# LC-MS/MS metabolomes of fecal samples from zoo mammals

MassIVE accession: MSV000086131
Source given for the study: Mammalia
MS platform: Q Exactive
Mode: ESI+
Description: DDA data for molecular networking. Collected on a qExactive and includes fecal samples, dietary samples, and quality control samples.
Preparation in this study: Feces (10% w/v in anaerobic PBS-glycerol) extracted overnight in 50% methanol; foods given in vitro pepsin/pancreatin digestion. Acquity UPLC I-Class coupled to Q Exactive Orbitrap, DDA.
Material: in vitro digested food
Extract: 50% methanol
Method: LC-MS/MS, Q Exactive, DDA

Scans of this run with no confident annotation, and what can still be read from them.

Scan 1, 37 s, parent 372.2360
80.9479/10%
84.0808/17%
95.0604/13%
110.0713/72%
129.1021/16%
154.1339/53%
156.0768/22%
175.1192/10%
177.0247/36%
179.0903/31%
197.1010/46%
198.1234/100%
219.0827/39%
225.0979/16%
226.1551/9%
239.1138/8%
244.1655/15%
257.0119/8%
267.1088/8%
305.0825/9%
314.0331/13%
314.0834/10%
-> Small ions: 156.0768 C6H10N3O2+, 154.1339 C8H16N3+, 129.1021 C6H13N2O+, 110.0713 C5H8N3+, 95.0604 C5H7N2+, 84.0808 C5H10N+. Possible markers: 110.0713 (histidine immonium), 84.0808 (lysine or pipecolate immonium). No confident formula. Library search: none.

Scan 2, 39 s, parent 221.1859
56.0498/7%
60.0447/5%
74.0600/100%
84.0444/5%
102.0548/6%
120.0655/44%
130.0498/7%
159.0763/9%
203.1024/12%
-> Ion formula probably C10H25N2O3+. Likely class: Carboxylic acids and derivatives.
Peaks: 56.0498 C3H6N+; 60.0447 C2H6NO+; 74.0600 C3H8NO+; 84.0444 C4H6NO+; 102.0548 C4H8NO2+; 120.0655 C4H10NO3+

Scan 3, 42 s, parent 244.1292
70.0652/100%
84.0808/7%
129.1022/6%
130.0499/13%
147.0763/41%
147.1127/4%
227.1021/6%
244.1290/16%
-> Likely Pro-Gln, NC(=O)CCC(NC(=O)C1CCCN1)C(=O)O or a close isomer (C10H17N3O4, [M+H]+). Likely class: Carboxylic acids and derivatives.
Peaks: 70.0652 C4H8N+; 84.0808 C5H10N+; 129.1022 C6H13N2O+; 130.0499 C5H8NO3+; 147.0763 C5H11N2O3+ loss of C5H7NO; 147.1127 C6H15N2O2+ loss of C4H3NO2; 227.1021 C10H15N2O4+ loss of NH3; 244.1290 precursor
Ranked candidates for C10H17N3O4 [M+H]+: 41% Pro-Gln, NC(=O)CCC(NC(=O)C1CCCN1)C(=O)O; 59% not listed

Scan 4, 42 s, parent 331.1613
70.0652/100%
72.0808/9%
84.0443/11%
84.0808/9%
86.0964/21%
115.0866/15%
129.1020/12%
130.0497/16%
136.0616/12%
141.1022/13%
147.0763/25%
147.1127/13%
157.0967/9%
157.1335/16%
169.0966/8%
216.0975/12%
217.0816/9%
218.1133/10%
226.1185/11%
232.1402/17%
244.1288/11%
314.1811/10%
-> Composition C13H23N4O6+; not identified further. This scan alone may not settle the call.
Peaks: 70.0652 C4H8N+; 72.0808 C4H10N+; 84.0443 C4H6NO+; 84.0808 C5H10N+; 86.0964 C5H12N+; 115.0866 C5H11N2O+; 129.1020 C6H13N2O+; 130.0497 C5H8NO3+; 141.1022 C7H13N2O+; 147.0763 C5H11N2O3+; 147.1127 C6H15N2O2+; 157.0967 C7H13N2O2+; 157.1335 C8H17N2O+; 169.0966 C8H13N2O2+; 216.0975 C8H14N3O4+; 217.0816 C8H13N2O5+; 218.1133 C8H16N3O4+; 226.1185 C10H16N3O3+; 244.1288 C10H18N3O4+ loss of C3H5NO2

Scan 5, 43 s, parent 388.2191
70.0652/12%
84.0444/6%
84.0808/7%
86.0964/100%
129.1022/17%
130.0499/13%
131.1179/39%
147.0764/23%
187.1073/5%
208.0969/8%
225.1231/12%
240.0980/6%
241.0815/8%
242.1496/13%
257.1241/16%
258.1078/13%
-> Tentatively Leu-Gln-Gln, CC(C)CC(N)C(=O)NC(CCC(N)=O)C(=O)NC(CCC(N)=O)C(=O)O or a related isomer (C16H29N5O6, [M+H]+). Likely class: Polypeptides.
Peaks: 70.0652 C4H8N+; 84.0444 C4H6NO+; 84.0808 C5H10N+; 86.0964 C5H12N+; 129.1022 C6H13N2O+; 130.0499 C5H8NO3+; 131.1179 C6H15N2O+; 147.0764 C5H11N2O3+; 187.1073 C8H15N2O3+; 208.0969 C11H14NO3+; 225.1231 C11H17N2O3+; 240.0980 C10H14N3O4+; 241.0815 C10H13N2O5+; 242.1496 C11H20N3O3+; 257.1241 C10H17N4O4+; 258.1078 C10H16N3O5+

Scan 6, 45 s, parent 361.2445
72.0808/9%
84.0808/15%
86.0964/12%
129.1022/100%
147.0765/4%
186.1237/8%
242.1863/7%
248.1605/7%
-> Tentatively Leu-Lys-Thr, CC(C)CC(N)C(=O)NC(CCCCN)C(=O)NC(C(=O)O)C(C)O or a related isomer (C16H32N4O5, [M+H]+). Likely class: Polypeptides.
Peaks: 72.0808 C4H10N+; 84.0808 C5H10N+; 86.0964 C5H12N+; 129.1022 C6H13N2O+; 147.0765 C5H11N2O3+; 186.1237 C8H16N3O2+; 242.1863 C12H24N3O2+; 248.1605 C10H22N3O4+

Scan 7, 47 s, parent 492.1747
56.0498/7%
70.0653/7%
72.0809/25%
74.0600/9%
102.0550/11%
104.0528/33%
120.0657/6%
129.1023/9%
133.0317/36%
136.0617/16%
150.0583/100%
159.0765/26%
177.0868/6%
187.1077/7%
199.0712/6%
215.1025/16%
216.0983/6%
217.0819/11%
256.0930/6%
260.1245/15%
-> Small ions: 159.0765 C6H11N2O3+, 136.0617 C5H6N5+, 129.1023 C6H13N2O+, 120.0657 C4H10NO3+, 102.0550 C4H8NO2+, 74.0600 C3H8NO+, 72.0809 C4H10N+, 70.0653 C4H8N+, 56.0498 C3H6N+. Possible markers: 136.0617 (protonated adenine). No confident formula. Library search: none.

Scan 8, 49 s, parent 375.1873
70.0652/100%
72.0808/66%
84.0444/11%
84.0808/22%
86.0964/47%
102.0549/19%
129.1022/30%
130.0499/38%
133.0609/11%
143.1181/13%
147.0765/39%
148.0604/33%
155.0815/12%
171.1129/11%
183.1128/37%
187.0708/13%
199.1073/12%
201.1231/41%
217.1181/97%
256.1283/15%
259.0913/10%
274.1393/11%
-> Tentatively Leu-Asp-Gln, CC(C)CC(N)C(=O)NC(CC(=O)O)C(=O)NC(CCC(N)=O)C(=O)O or a related isomer (C15H26N4O7, [M+H]+).
Peaks: 70.0652 C4H8N+; 72.0808 C4H10N+; 84.0444 C4H6NO+; 84.0808 C5H10N+; 86.0964 C5H12N+; 102.0549 C4H8NO2+; 129.1022 C6H13N2O+; 130.0499 C5H8NO3+; 133.0609 C4H9N2O3+; 143.1181 C7H15N2O+; 147.0765 C5H11N2O3+; 148.0604 C5H10NO4+; 155.0815 C7H11N2O2+; 171.1129 C8H15N2O2+; 183.1128 C9H15N2O2+; 187.0708 C7H11N2O4+; 199.1073 C9H15N2O3+; 201.1231 C9H17N2O3+; 217.1181 C9H17N2O4+; 256.1283 C11H18N3O4+; 274.1393 C11H20N3O5+

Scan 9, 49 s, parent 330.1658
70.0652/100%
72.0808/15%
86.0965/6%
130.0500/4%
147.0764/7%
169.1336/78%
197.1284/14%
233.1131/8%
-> Likely Pro-Val-Asp, CC(C)C(NC(=O)C1CCCN1)C(=O)NC(CC(=O)O)C(=O)O or a close isomer (C14H23N3O6, [M+H]+).
Peaks: 70.0652 C4H8N+; 72.0808 C4H10N+; 86.0965 C5H12N+; 130.0500 C5H8NO3+; 147.0764 C5H11N2O3+; 169.1336 C9H17N2O+; 197.1284 C10H17N2O2+; 233.1131 C9H17N2O5+ loss of C5H7NO
Ranked candidates for C14H23N3O6 [M+H]+: 72% Pro-Val-Asp, CC(C)C(NC(=O)C1CCCN1)C(=O)NC(CC(=O)O)C(=O)O; 28% not listed

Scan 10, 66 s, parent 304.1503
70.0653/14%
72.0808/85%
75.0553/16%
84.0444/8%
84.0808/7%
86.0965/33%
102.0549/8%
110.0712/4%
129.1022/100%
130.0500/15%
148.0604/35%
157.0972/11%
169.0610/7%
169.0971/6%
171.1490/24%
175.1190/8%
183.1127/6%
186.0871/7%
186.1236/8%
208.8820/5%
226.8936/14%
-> Tentatively Val-Gly-Glu, CC(C)C(N)C(=O)NCC(=O)NC(CCC(=O)O)C(=O)O or a related isomer (C12H21N3O6, [M+H]+).
Peaks: 70.0653 C4H8N+; 72.0808 C4H10N+; 75.0553 C2H7N2O+; 84.0444 C4H6NO+; 84.0808 C5H10N+; 86.0965 C5H12N+; 102.0549 C4H8NO2+; 110.0712 C5H8N3+; 129.1022 C6H13N2O+; 130.0500 C5H8NO3+; 148.0604 C5H10NO4+; 157.0972 C7H13N2O2+; 169.0610 C7H9N2O3+; 169.0971 C8H13N2O2+; 171.1490 C9H19N2O+; 183.1127 C9H15N2O2+; 186.0871 C7H12N3O3+; 186.1236 C8H16N3O2+
Ranked candidates for C12H21N3O6 [M+H]+: 25% Val-Gly-Glu, CC(C)C(N)C(=O)NCC(=O)NC(CCC(=O)O)C(=O)O; 3% Gly-Val-Glu, CC(C)C(NC(=O)CN)C(=O)NC(CCC(=O)O)C(=O)O; 72% not listed

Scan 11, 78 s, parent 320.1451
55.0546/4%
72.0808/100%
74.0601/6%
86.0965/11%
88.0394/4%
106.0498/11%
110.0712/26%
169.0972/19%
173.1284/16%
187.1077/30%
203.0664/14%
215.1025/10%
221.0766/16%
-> Tentatively Val-Asp-Ser, CC(C)C(N)C(=O)NC(CC(=O)O)C(=O)NC(CO)C(=O)O or a related isomer (C12H21N3O7, [M+H]+).
Peaks: 55.0546 C4H7+; 72.0808 C4H10N+; 74.0601 C3H8NO+; 86.0965 C5H12N+; 88.0394 C3H6NO2+; 106.0498 C3H8NO3+; 110.0712 C5H8N3+; 169.0972 C8H13N2O2+; 173.1284 C8H17N2O2+; 187.1077 C8H15N2O3+; 203.0664 C7H11N2O5+; 215.1025 C9H15N2O4+; 221.0766 C7H13N2O6+ loss of C5H9NO
Ranked candidates for C12H21N3O7 [M+H]+: 67% Val-Asp-Ser, CC(C)C(N)C(=O)NC(CC(=O)O)C(=O)NC(CO)C(=O)O; 33% not listed

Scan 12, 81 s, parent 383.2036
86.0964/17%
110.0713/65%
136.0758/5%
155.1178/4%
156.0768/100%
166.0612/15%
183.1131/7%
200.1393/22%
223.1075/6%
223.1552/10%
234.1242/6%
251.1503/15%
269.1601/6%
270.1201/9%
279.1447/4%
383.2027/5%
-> Tentatively CC(C)CC(N)C(=O)NC(CC(N)=O)C(=O)NC(Cc1cnc[nH]1)C(=O)O or a related isomer (C16H26N6O5, [M+H]+). Likely class: Polypeptides.
Peaks: 86.0964 C5H12N+; 110.0713 C5H8N3+; 136.0758 C8H10NO+; 155.1178 C8H15N2O+; 156.0768 C6H10N3O2+; 166.0612 C7H8N3O2+; 183.1131 C9H15N2O2+; 200.1393 C9H18N3O2+; 223.1075 C11H15N2O3+; 223.1552 C11H19N4O+; 234.1242 C12H16N3O2+; 251.1503 C12H19N4O2+; 269.1601 C12H21N4O3+; 270.1201 C10H16N5O4+; 279.1447 C13H19N4O3+; 383.2027 precursor

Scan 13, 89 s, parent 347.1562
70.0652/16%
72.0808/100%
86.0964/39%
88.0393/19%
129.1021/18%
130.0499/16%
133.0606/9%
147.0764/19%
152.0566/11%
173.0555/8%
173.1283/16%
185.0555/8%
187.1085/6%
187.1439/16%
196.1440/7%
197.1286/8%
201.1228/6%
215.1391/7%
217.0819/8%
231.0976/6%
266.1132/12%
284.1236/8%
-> Tentatively Asp-Asn-Val, CC(C)C(NC(=O)C(CC(N)=O)NC(=O)C(N)CC(=O)O)C(=O)O or a related isomer (C13H22N4O7, [M+H]+).
Peaks: 70.0652 C4H8N+; 72.0808 C4H10N+; 86.0964 C5H12N+; 88.0393 C3H6NO2+; 129.1021 C6H13N2O+; 130.0499 C5H8NO3+; 133.0606 C4H9N2O3+; 147.0764 C5H11N2O3+; 173.0555 C6H9N2O4+; 173.1283 C8H17N2O2+; 185.0555 C7H9N2O4+; 187.1085 C8H15N2O3+; 187.1439 C9H19N2O2+; 196.1440 C10H18N3O+; 197.1286 C10H17N2O2+; 201.1228 C9H17N2O3+; 215.1391 C10H19N2O3+; 217.0819 C8H13N2O5+; 231.0976 C9H15N2O5+; 266.1132 C12H16N3O4+ loss of CH7NO3; 284.1236 C12H18N3O5+ loss of CH5NO2

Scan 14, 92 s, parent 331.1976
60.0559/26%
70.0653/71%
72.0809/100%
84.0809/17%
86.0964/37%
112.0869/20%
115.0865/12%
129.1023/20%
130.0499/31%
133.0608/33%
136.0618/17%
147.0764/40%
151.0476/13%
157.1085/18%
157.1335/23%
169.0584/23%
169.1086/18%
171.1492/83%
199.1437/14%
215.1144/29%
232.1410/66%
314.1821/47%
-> Likely formula C14H26N4O5 ([M+H]+, ion C14H27N4O5+). This scan alone may not settle the call.
Peaks: 70.0653 C4H8N+; 72.0809 C4H10N+; 84.0809 C5H10N+; 86.0964 C5H12N+; 112.0869 C5H10N3+; 115.0865 C5H11N2O+; 129.1023 C6H13N2O+; 130.0499 C5H8NO3+; 133.0608 C4H9N2O3+; 147.0764 C5H11N2O3+; 157.1085 C6H13N4O+; 157.1335 C8H17N2O+; 169.1086 C7H13N4O+; 171.1492 C9H19N2O+; 199.1437 C10H19N2O2+; 215.1144 C8H15N4O3+

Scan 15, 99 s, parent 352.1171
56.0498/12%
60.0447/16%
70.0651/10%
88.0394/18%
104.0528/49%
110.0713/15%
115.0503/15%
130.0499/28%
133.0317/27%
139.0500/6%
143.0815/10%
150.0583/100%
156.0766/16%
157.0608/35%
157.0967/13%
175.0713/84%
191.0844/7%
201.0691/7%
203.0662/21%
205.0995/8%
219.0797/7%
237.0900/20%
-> Tentatively Asp-Ser-Met, CSCCC(NC(=O)C(CO)NC(=O)C(N)CC(=O)O)C(=O)O or a related isomer (C12H21N3O7S, [M+H]+). Likely class: Polypeptides.
Peaks: 56.0498 C3H6N+; 60.0447 C2H6NO+; 70.0651 C4H8N+; 88.0394 C3H6NO2+; 104.0528 C4H10NS+; 110.0713 C5H8N3+; 115.0503 C4H7N2O2+; 130.0499 C5H8NO3+; 133.0317 C5H9O2S+; 139.0500 C6H7N2O2+; 143.0815 C6H11N2O2+; 150.0583 C5H12NO2S+; 156.0766 C6H10N3O2+; 157.0608 C6H9N2O3+; 157.0967 C7H13N2O2+; 175.0713 C6H11N2O4+; 191.0844 C7H15N2O2S+; 201.0691 C8H13N2O2S+; 203.0662 C7H11N2O5+; 205.0995 C8H17N2O2S+; 219.0797 C8H15N2O3S+; 237.0900 C8H17N2O4S+
Ranked candidates for C12H21N3O7S [M+H]+: 51% Asp-Ser-Met, CSCCC(NC(=O)C(CO)NC(=O)C(N)CC(=O)O)C(=O)O; 49% not listed

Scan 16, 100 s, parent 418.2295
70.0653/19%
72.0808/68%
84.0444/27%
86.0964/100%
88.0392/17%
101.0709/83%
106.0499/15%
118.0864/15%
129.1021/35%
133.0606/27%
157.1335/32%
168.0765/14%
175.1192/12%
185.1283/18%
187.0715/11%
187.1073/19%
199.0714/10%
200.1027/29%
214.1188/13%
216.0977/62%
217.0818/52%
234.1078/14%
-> Likely formula C17H31N5O7 ([M+H]+, ion C17H32N5O7+). Likely class: Polypeptides.
Peaks: 70.0653 C4H8N+; 72.0808 C4H10N+; 84.0444 C4H6NO+; 86.0964 C5H12N+; 88.0392 C3H6NO2+; 101.0709 C4H9N2O+; 106.0499 C3H8NO3+; 118.0864 C5H12NO2+; 129.1021 C6H13N2O+; 133.0606 C4H9N2O3+; 157.1335 C8H17N2O+; 168.0765 C7H10N3O2+; 175.1192 C6H15N4O2+; 185.1283 C9H17N2O2+; 187.0715 C7H11N2O4+; 187.1073 C8H15N2O3+; 199.0714 C8H11N2O4+; 200.1027 C8H14N3O3+; 214.1188 C9H16N3O3+; 216.0977 C8H14N3O4+; 217.0818 C8H13N2O5+; 234.1078 C8H16N3O5+

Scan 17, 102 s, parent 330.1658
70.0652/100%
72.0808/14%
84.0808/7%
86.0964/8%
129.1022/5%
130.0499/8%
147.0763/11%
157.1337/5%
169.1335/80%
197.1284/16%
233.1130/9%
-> Likely Pro-Val-Asp, CC(C)C(NC(=O)C1CCCN1)C(=O)NC(CC(=O)O)C(=O)O or a close isomer (C14H23N3O6, [M+H]+).
Peaks: 70.0652 C4H8N+; 72.0808 C4H10N+; 84.0808 C5H10N+; 86.0964 C5H12N+; 129.1022 C6H13N2O+; 130.0499 C5H8NO3+; 147.0763 C5H11N2O3+; 157.1337 C8H17N2O+; 169.1335 C9H17N2O+; 197.1284 C10H17N2O2+; 233.1130 C9H17N2O5+ loss of C5H7NO
Ranked candidates for C14H23N3O6 [M+H]+: 71% Pro-Val-Asp, CC(C)C(NC(=O)C1CCCN1)C(=O)NC(CC(=O)O)C(=O)O; 29% not listed

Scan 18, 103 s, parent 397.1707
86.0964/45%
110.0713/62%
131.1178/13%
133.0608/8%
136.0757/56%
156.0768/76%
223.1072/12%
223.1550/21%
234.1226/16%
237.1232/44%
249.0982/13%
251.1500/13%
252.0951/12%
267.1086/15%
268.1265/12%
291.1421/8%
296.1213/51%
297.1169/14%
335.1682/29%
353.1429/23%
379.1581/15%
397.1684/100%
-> Small ions: 156.0768 C6H10N3O2+, 136.0757 C8H10NO+, 131.1178 C6H15N2O+, 110.0713 C5H8N3+, 86.0964 C5H12N+. Possible markers: 136.0757 (tyrosine immonium), 110.0713 (histidine immonium), 86.0964 (leucine or isoleucine immonium). No confident formula. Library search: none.

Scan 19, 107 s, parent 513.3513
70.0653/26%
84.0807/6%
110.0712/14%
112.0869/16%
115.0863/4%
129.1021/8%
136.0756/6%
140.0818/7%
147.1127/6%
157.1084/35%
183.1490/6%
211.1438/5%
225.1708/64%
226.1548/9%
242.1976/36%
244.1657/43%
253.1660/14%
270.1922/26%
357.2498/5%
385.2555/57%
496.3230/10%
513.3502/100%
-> Ion formula probably C23H45N8O5+. Likely class: Polypeptides.
Peaks: 70.0653 C4H8N+; 84.0807 C5H10N+; 110.0712 C5H8N3+; 112.0869 C5H10N3+; 115.0863 C5H11N2O+; 129.1021 C6H13N2O+; 136.0756 C8H10NO+; 140.0818 C6H10N3O+; 147.1127 C6H15N2O2+; 157.1084 C6H13N4O+; 183.1490 C10H19N2O+; 211.1438 C11H19N2O2+; 225.1708 C11H21N4O+; 226.1548 C11H20N3O2+; 242.1976 C11H24N5O+; 244.1657 C11H22N3O3+; 253.1660 C12H21N4O2+; 270.1922 C12H24N5O2+; 357.2498 C17H33N4O4+; 385.2555 C17H33N6O4+; 496.3230 C23H42N7O5+ loss of NH3; 513.3502 precursor

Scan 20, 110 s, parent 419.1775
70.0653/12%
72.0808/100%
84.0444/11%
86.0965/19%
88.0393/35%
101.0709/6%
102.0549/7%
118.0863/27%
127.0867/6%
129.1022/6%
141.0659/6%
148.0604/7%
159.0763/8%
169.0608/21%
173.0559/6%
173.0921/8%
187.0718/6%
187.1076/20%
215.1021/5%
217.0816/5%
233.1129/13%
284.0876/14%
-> Likely formula C16H26N4O9 ([M+H]+, ion C16H27N4O9+). This scan alone may not settle the call.
Peaks: 70.0653 C4H8N+; 72.0808 C4H10N+; 84.0444 C4H6NO+; 86.0965 C5H12N+; 88.0393 C3H6NO2+; 101.0709 C4H9N2O+; 102.0549 C4H8NO2+; 118.0863 C5H12NO2+; 127.0867 C6H11N2O+; 129.1022 C6H13N2O+; 141.0659 C6H9N2O2+; 148.0604 C5H10NO4+; 159.0763 C6H11N2O3+; 169.0608 C7H9N2O3+; 173.0559 C6H9N2O4+; 173.0921 C7H13N2O3+; 187.0718 C7H11N2O4+; 187.1076 C8H15N2O3+; 215.1021 C9H15N2O4+; 217.0816 C8H13N2O5+; 233.1129 C9H17N2O5+; 284.0876 C11H14N3O6+
Ranked candidates for C16H26N4O9 [M+H]+: 39% CC(C)C(N)C(=O)NCC(=O)NC(CC(=O)O)C(=O)NC(CCC(=O)O)C(=O)O; 61% not listed

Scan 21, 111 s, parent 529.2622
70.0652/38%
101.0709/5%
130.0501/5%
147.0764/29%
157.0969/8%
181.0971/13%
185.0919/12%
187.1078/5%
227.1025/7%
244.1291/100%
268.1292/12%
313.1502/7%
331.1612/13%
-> Small ions: 157.0969 C7H13N2O2+, 147.0764 C5H11N2O3+, 130.0501 C5H8NO3+, 70.0652 C4H8N+. Possible markers: 70.0652 (proline immonium). No confident formula. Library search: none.

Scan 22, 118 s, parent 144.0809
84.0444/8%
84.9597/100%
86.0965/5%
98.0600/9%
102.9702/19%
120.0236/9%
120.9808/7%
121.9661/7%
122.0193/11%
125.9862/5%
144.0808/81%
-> Ion formula probably C10H10N+. Some main peaks are unassigned, so the spectrum may be mixed.
